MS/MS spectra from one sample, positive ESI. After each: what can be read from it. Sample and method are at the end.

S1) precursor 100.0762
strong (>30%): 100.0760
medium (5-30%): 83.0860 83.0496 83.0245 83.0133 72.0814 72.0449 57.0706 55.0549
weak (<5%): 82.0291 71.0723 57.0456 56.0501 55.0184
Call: C5H10NO+; most likely C5H9NO as [M+H]+. No structure assigned. Retention 6.5 min.
Peaks:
- 55.0184 C3H3O+ (loss of C2H7N)
- 55.0549 C4H7+ (loss of CH3NO)
- 56.0501 C3H6N+ (loss of C2H4O)
- 57.0706 C4H9+ (loss of HNCO)
- 72.0449 C3H6NO+ (loss of C2H4)
- 72.0814 C4H10N+ (loss of CO)
- 83.0496 C5H7O+ (loss of NH3)
- 100.0760 precursor

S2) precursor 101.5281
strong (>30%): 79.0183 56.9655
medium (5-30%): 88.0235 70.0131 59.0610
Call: Unassigned. Retention 6.7 min.

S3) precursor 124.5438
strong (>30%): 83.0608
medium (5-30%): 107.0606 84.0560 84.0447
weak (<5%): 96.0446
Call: No annotation. Retention 6.9 min.

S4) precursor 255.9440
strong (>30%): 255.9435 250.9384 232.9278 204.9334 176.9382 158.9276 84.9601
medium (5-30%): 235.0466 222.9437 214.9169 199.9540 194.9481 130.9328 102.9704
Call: Reads as inorganic or metal-containing ion. Retention 6.9 min.

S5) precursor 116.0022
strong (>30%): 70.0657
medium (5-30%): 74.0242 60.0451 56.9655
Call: No annotation. Retention 6.9 min.

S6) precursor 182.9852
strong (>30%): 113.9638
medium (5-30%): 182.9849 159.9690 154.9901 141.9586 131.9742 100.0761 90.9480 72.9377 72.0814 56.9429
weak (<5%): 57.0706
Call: Reads as inorganic or metal-containing ion. Retention 6.8 min.

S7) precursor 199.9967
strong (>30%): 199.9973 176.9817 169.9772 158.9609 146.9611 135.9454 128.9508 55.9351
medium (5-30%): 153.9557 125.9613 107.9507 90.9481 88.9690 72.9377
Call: Reads as inorganic or metal-containing ion. Retention 6.6 min.

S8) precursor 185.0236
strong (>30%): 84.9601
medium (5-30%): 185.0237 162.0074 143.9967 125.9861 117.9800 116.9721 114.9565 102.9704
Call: Likely calcium adduct ion: CaC5H9N2O3+. Retention 7.0 min.

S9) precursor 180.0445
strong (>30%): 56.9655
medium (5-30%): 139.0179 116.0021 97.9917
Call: Likely calcium adduct ion: CaC6H10N3O+. Retention 7.0 min.

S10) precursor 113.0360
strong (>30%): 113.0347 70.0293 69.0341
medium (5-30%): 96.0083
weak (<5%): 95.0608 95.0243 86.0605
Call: Tentatively Uracil, O=c1cc[nH]c(=O)[nH]1 (C4H4N2O2, [M+H]+). Retention 6.7 min.
Possible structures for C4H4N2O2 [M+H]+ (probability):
- 0.52 Uracil, O=c1cc[nH]c(=O)[nH]1
- 0.48 other
Peaks:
- 70.0293 C3H4NO+ (loss of HNCO)
- 95.0243 C4H3N2O+ (loss of H2O)
- 96.0083 C4H2NO2+ (loss of NH3)
- 113.0347 precursor

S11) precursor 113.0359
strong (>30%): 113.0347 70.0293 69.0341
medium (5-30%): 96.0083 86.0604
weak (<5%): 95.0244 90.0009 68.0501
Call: Tentatively Uracil, O=c1cc[nH]c(=O)[nH]1 (C4H4N2O2, [M+H]+). Retention 6.8 min.
Possible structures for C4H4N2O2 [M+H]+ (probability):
- 0.52 Uracil, O=c1cc[nH]c(=O)[nH]1
- 0.48 other
Peaks:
- 70.0293 C3H4NO+ (loss of HNCO)
- 95.0244 C4H3N2O+ (loss of H2O)
- 96.0083 C4H2NO2+ (loss of NH3)
- 113.0347 precursor

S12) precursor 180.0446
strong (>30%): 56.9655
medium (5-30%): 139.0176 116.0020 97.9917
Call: Likely calcium adduct ion: CaC6H10N3O+. Retention 6.7 min.

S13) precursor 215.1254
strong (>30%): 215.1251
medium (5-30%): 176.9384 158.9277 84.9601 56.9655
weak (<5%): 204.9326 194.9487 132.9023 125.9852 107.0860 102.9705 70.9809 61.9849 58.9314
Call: Reads as inorganic or metal-containing ion. Retention 6.5 min.

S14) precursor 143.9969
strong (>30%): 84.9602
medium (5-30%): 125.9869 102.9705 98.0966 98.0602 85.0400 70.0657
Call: Not annotated. Retention 6.6 min.

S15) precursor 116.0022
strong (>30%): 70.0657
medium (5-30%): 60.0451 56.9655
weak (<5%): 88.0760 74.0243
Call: Unknown. Retention 6.5 min.

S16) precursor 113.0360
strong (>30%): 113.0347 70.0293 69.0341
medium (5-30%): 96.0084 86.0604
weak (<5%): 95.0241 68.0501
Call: Tentatively Uracil, O=c1cc[nH]c(=O)[nH]1 (C4H4N2O2, [M+H]+). Retention 7.0 min.
Possible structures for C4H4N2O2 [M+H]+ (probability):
- 0.52 Uracil, O=c1cc[nH]c(=O)[nH]1
- 0.48 other
Peaks:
- 70.0293 C3H4NO+ (loss of HNCO)
- 95.0241 C4H3N2O+ (loss of H2O)
- 96.0084 C4H2NO2+ (loss of NH3)
- 113.0347 precursor

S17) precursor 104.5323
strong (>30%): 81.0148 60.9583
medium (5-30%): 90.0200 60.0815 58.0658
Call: No confident match or formula. Retention 7.0 min.

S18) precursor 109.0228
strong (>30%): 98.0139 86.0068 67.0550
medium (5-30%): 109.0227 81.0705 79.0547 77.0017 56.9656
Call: No annotation. Retention 6.9 min.

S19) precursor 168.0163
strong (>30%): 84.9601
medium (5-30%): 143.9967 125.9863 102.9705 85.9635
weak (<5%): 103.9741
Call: Reads as inorganic or metal-containing ion. Retention 6.8 min.

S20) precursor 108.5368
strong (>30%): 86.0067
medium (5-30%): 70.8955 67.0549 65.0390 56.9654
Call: Not annotated. Retention 6.5 min.

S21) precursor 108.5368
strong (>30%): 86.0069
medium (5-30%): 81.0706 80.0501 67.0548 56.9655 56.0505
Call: Unknown. Retention 6.7 min.

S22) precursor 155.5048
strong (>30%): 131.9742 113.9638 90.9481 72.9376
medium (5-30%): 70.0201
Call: Reads as inorganic or metal-containing ion. Retention 6.8 min.

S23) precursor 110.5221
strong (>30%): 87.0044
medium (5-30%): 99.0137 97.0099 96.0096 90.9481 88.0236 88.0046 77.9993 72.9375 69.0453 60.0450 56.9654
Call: Unknown. Retention 6.9 min.

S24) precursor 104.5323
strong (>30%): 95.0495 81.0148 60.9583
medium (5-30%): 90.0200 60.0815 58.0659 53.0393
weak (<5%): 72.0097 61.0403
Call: Not annotated. Retention 6.7 min.

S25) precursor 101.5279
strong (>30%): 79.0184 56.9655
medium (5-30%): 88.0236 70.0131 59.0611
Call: No annotation. Retention 6.9 min.

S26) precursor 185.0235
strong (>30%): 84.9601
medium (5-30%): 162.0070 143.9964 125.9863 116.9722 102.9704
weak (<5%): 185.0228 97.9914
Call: Likely calcium adduct ion: CaC5H9N2O3+. Retention 6.8 min.

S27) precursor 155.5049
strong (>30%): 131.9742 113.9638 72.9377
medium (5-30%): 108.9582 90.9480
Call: Reads as inorganic or metal-containing ion. Retention 7.0 min.

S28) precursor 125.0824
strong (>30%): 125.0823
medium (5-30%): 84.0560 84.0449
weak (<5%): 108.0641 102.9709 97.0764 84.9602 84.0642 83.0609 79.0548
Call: Fragments with one fitting formula: 97.0764 C5H9N2+, 84.0449 C4H6NO+, 83.0609 C4H7N2+, 79.0548 C6H7+. Often a marker: 84.0449 (glutamate or glutamine fragment); isomers are possible. Retention 6.7 min.

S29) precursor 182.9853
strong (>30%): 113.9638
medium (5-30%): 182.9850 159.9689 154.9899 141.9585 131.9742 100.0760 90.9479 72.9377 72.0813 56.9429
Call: Reads as inorganic or metal-containing ion. Retention 6.6 min.

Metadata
Acquired on: Q Exactive Plus
Material: backyard soil
Method: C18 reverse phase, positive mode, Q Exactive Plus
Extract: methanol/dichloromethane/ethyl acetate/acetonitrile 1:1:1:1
Setting: city: Harrah
State: OK
Title: Universtiy of Oklahoma USA soils 2019
